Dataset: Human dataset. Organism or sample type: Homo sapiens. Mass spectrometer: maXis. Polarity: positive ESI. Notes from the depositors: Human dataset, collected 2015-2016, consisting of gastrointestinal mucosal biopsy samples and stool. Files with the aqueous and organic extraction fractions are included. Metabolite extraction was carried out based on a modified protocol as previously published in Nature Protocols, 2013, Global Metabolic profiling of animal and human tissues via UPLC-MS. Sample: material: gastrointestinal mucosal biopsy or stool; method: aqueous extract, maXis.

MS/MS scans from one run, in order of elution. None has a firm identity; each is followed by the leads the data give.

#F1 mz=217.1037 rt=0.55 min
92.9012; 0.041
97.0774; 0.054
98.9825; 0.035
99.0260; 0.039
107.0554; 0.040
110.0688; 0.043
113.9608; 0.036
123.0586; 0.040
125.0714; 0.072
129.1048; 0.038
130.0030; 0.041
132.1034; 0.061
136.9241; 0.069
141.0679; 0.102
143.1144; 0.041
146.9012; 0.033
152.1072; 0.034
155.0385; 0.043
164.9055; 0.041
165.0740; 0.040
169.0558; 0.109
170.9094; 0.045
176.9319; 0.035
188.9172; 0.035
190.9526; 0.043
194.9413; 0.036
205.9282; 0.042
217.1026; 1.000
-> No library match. No confident formula.

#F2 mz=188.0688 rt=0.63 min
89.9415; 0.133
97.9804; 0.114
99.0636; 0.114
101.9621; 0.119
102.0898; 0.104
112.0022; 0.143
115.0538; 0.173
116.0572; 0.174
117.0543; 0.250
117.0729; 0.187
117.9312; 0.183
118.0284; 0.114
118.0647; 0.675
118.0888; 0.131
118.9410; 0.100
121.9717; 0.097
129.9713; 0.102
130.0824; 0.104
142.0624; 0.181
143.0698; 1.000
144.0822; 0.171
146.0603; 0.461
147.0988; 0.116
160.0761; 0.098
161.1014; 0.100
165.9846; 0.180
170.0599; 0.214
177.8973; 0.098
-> Tentative composition C11H10NO2+. Some main peaks are unassigned, so the spectrum may be mixed.

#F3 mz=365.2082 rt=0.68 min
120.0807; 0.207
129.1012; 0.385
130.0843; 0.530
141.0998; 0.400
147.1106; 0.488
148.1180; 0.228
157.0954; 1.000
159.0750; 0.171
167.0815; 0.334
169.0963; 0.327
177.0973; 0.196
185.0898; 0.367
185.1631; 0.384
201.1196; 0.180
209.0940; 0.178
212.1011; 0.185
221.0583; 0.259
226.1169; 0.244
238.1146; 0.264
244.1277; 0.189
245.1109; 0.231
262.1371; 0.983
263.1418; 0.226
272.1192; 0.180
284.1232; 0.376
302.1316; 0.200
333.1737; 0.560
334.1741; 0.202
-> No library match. No confident formula. Small ions: 147.1106 C6H15N2O2+, 120.0807 C8H10N+. Possible markers: 120.0807 (phenylalanine immonium).

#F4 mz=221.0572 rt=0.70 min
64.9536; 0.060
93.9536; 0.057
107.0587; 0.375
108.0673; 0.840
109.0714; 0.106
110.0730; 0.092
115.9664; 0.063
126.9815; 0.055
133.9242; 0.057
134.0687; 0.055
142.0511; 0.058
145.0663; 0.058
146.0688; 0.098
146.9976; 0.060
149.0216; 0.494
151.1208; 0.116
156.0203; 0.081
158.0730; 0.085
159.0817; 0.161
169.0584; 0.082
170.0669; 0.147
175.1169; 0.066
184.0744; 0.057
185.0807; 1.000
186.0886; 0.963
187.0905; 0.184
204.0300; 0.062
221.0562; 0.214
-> Likely formula C10H9ClN4 ([M+H]+, ion C10H10ClN4+). This scan alone may not settle the call.
Peak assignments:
  204.0300 = C10H7ClN3+ (loss of NH3)
  185.0807 = C10H9N4+ (loss of HCl)
  107.0587 = C6H7N2+

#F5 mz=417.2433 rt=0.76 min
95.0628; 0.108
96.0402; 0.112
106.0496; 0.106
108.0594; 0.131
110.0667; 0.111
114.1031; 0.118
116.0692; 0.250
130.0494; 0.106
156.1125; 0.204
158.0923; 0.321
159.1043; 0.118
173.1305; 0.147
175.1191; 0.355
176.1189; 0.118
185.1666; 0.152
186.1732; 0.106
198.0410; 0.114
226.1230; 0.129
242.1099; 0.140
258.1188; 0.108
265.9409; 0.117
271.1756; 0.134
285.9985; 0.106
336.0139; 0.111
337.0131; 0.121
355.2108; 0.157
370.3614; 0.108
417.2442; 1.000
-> Likely formula C17H32N6O6 ([M+H]+, ion C17H33N6O6+). This scan alone may not settle the call.
Peak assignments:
  417.2442 = C17H33N6O6+ precursor
  271.1756 = C12H23N4O3+
  258.1188 = C9H16N5O4+
  242.1099 = C5H16N5O6+
  173.1305 = C13H17+
  158.0923 = C6H12N3O2+
  156.1125 = C7H14N3O+
  130.0494 = C5H8NO3+
  116.0692 = C5H10NO2+
  106.0496 = C3H8NO3+

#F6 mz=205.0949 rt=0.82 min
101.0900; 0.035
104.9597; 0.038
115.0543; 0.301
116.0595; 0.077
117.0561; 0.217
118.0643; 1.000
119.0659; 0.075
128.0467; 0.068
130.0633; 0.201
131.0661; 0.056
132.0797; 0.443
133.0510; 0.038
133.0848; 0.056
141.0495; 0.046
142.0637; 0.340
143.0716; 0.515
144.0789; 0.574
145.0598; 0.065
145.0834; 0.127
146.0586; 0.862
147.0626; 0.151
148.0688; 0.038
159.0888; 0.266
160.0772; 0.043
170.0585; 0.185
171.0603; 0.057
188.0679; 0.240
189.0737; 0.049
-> Likely Tryptophan, NC(Cc1c[nH]c2ccccc12)C(=O)O (C11H12N2O2, [M+H]+). Likely class: Indoles and derivatives.
Peak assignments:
  170.0585 = C11H8NO+ (loss of H2O + NH3)
  146.0586 = C9H8NO+ (loss of C2H5NO)
  144.0789 = C10H10N+ (loss of CH3NO2)
  142.0637 = C10H8N+ (loss of CH5NO2)
  132.0797 = C9H10N+ (loss of C2H3NO2)
  130.0633 = C9H8N+ indolylmethyl (quinolinium)
  118.0643 = C8H8N+ (loss of C3H5NO2)
  115.0543 = C9H7+ (loss of C2H6N2O2)
Chance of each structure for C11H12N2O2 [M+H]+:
  Tryptophan, NC(Cc1c[nH]c2ccccc12)C(=O)O: 71%
  something else: 29%

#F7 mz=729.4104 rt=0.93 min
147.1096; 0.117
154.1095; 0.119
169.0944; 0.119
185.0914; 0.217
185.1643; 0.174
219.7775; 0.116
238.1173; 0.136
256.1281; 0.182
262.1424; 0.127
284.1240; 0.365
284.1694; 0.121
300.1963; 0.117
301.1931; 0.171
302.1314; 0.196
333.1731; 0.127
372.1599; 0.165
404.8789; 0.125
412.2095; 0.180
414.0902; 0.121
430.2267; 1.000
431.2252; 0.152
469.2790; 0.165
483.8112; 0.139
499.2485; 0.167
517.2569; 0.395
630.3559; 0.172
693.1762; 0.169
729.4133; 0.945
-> Likely formula C32H56N8O11 ([M+H]+, ion C32H57N8O11+). This scan alone may not settle the call.
Peak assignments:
  729.4133 = C32H57N8O11+ precursor
  469.2790 = C25H41O8+
  414.0902 = C14H16N5O10+
  412.2095 = C13H30N7O8+
  262.1424 = C15H20NO3+
  238.1173 = C11H16N3O3+
  185.1643 = C10H21N2O+
  185.0914 = C8H13N2O3+
Chance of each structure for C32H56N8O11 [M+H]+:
  CC(C)CC(NC(=O)C(N)C(C)C)C(=O)NC(CO)C(=O)N1CCCC1C(=O)NC(C)C(=O)NC(CC(=O)O)C(=O)NC(CCCCN)C(=O)O: 30%
  something else: 70%

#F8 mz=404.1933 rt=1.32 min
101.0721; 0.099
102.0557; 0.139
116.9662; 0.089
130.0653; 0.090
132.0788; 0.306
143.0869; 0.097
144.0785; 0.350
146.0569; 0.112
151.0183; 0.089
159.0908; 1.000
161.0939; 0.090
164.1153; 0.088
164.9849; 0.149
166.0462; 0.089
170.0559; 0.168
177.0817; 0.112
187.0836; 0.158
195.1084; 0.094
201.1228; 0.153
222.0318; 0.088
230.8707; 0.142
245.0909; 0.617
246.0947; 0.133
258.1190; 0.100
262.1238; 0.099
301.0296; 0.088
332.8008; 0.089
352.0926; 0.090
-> Likely formula C19H25N5O5 ([M+H]+, ion C19H26N5O5+). This scan alone may not settle the call.
Peak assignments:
  258.1190 = C9H16N5O4+
  245.0909 = C13H13N2O3+
  201.1228 = C9H17N2O3+
  195.1084 = C5H15N4O4+
  170.0559 = C6H8N3O3+
  166.0462 = C3H8N3O5+
  159.0908 = C10H11N2+
  132.0788 = C9H10N+
  130.0653 = C9H8N+
  102.0557 = C4H8NO2+
Chance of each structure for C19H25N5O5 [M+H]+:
  CC(N)C(=O)NC(C)C(=O)NC(Cc1c[nH]c2ccccc12)C(=O)NCC(=O)O (in silico): 16%
  something else: 84%

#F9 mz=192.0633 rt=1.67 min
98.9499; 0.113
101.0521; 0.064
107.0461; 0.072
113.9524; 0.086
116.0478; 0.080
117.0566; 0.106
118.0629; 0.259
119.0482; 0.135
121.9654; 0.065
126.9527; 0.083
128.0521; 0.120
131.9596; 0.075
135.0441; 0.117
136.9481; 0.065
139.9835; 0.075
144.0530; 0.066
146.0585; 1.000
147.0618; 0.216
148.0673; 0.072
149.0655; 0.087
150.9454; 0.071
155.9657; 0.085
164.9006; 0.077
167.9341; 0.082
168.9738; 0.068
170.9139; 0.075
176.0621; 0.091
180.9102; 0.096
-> [M+H]+ of C10H9NO3; best candidate, uncertain: 5-hydroxyindole-3-acetic acid, O=C(O)Cc1c[nH]c2ccc(O)cc12. This scan alone may not settle the call.
Peak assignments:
  146.0585 = C9H8NO+ (loss of CH2O2)
  135.0441 = C8H7O2+ (loss of C2H3NO)
  119.0482 = C8H7O+ (loss of C2H3NO2)
  116.0478 = C8H6N+ (loss of C2H4O3)
Chance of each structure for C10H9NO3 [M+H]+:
  5-hydroxyindole-3-acetic acid, O=C(O)Cc1c[nH]c2ccc(O)cc12: 59%
  something else: 41%

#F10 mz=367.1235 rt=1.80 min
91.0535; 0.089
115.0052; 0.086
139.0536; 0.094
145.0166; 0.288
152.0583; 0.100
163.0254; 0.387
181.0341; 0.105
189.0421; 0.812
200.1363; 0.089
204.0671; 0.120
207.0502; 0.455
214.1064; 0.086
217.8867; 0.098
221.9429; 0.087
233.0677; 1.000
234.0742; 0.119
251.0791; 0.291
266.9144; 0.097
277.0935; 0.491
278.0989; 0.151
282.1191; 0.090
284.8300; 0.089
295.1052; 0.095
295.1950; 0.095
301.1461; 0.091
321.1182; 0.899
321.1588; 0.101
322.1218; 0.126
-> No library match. Tentative formulas, best first: C18H18F3N2O3+ (87% of fragment height). Mass differences fit CH2O2 to 321.1182. Small ions: 91.0535 C7H7+.

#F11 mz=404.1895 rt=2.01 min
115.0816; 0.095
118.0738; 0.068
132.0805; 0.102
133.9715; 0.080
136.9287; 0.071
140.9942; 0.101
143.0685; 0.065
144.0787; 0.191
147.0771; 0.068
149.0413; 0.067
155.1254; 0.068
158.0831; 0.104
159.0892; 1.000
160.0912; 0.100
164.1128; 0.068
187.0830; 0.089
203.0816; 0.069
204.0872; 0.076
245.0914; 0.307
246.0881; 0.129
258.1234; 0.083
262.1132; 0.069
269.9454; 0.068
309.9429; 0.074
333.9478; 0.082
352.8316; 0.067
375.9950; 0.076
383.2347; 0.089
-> Tentative composition C19H26N5O5+. This scan alone may not settle the call.
Peak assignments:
  262.1132 = C8H16N5O5+
  258.1234 = C14H16N3O2+
  246.0881 = C17H12NO+
  245.0914 = C13H13N2O3+
  203.0816 = C11H11N2O2+
  144.0787 = C10H10N+
  143.0685 = C7H11O3+
  132.0805 = C9H10N+

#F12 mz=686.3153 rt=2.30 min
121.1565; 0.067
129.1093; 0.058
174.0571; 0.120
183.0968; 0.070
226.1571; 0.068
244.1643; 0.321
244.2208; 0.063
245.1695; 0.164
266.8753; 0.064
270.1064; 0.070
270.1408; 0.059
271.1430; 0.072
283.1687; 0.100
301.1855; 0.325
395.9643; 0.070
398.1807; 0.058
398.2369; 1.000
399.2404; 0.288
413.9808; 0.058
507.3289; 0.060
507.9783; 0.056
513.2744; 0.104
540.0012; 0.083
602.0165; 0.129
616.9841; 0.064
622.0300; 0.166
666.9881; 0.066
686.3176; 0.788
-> Likely formula C29H47N7O10S ([M+H]+, ion C29H48N7O10S+). This scan alone may not settle the call.
Peak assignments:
  686.3176 = C29H48N7O10S+ precursor
  301.1855 = C13H25N4O4+
  245.1695 = C9H21N6O2+
  244.1643 = C11H22N3O3+
  226.1571 = C16H20N+
  174.0571 = C7H12NO2S+
Chance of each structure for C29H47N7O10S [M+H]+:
  CSCCC(NC(C)=O)C(=O)NC(CC(=O)O)C(=O)N1CCCC1C(=O)NCC(=O)N1CCCC1C(=O)NC(CCCCN)C(=O)O (in silico): 17%
  something else: 83%

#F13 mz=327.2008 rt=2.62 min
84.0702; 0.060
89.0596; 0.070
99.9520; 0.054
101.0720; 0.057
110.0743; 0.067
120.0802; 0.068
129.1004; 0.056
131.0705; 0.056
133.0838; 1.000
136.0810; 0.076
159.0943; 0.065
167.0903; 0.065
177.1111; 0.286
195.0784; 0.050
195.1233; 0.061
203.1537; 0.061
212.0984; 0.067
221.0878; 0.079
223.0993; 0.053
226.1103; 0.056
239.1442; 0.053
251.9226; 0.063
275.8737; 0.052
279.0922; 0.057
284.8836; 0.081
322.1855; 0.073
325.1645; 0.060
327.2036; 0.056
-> [M+H]+ of C14H30O8; best candidate, uncertain: heptaethylene glycol, OCCOCCOCCOCCOCCOCCOCCO. Likely class: Organooxygen compounds.
Peak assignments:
  195.1233 = C8H19O5+
  177.1111 = C8H17O4+
  167.0903 = C6H15O5+
  133.0838 = C6H13O3+
  131.0705 = C6H11O3+
  89.0596 = C4H9O2+
Chance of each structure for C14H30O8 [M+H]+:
  heptaethylene glycol, OCCOCCOCCOCCOCCOCCOCCO: 58%
  something else: 42%

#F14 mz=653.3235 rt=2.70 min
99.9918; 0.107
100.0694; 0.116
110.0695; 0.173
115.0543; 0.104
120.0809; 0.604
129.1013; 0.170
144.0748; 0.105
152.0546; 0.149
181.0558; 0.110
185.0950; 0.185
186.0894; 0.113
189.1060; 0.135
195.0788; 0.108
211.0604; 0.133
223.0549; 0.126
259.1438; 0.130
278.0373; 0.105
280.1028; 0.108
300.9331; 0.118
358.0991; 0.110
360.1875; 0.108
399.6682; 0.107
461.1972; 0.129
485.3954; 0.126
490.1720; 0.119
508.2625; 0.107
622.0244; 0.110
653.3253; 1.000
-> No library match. No confident formula. Small ions: 144.0748 C5H10N3O2+, 120.0809 C8H10N+, 115.0543 C9H7+. Possible markers: 120.0809 (phenylalanine immonium).

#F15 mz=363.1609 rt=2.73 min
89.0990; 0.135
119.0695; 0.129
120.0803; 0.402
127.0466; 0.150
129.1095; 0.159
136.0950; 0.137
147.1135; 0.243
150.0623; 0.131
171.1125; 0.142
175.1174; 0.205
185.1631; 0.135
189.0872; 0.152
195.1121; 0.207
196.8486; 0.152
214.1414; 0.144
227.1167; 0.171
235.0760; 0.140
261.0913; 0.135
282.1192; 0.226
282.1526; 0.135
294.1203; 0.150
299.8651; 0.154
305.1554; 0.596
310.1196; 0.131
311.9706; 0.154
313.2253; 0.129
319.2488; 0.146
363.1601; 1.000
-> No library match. No confident formula. Small ions: 136.0950 C5H14NO3+, 120.0803 C8H10N+, 119.0695 C5H11O3+. Possible markers: 120.0803 (phenylalanine immonium).

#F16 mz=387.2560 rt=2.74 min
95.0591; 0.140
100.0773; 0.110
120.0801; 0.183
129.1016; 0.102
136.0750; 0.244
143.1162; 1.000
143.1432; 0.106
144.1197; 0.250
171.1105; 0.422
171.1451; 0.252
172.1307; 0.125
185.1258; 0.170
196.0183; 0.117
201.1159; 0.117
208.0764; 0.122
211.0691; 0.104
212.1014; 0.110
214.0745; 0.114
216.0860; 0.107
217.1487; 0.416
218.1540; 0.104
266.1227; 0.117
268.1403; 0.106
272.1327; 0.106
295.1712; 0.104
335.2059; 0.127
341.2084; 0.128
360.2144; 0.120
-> Tentative composition C18H35N4O5+. This scan alone may not settle the call.
Peak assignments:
  335.2059 = C17H27N4O3+ (loss of CH8O2)
  216.0860 = C9H14NO5+
  212.1014 = C9H14N3O3+
  211.0691 = C9H11N2O4+
  171.1105 = C8H15N2O2+
  143.1432 = C9H19O+
  143.1162 = C7H15N2O+
  136.0750 = C8H10NO+
  129.1016 = C6H13N2O+
  120.0801 = C8H10N+
  95.0591 = C5H7N2+

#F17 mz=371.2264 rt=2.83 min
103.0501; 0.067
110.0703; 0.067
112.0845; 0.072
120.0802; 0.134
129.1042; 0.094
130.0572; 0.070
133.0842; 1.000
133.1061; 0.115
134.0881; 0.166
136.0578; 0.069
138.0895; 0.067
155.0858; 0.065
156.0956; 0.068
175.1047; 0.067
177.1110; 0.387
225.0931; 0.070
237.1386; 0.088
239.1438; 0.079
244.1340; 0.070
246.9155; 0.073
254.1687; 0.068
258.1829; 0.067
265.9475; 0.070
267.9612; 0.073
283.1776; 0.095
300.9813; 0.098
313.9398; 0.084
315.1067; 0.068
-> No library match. No confident formula. Small ions: 155.0858 C12H11+, 120.0802 C8H10N+.

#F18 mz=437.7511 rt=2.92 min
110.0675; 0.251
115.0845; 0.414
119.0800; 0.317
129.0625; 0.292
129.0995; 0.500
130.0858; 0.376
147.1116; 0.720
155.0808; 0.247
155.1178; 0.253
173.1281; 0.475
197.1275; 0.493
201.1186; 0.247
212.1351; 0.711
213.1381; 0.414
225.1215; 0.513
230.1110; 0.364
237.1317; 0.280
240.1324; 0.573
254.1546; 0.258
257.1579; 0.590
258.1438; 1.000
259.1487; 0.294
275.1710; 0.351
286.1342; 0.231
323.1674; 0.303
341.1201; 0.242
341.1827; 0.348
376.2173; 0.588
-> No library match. No confident formula. Small ions: 155.1178 C8H15N2O+, 119.0800 C4H11N2O2+.

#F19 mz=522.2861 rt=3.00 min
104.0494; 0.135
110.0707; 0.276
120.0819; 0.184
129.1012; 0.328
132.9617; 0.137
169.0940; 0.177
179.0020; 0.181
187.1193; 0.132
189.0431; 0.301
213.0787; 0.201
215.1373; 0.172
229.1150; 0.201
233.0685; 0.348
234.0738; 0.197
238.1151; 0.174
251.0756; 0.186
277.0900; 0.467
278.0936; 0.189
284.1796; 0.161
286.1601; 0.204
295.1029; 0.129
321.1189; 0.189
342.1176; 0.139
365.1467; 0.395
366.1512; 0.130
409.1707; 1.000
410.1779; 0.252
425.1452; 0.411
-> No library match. No confident formula. Small ions: 104.0494 C7H6N+.
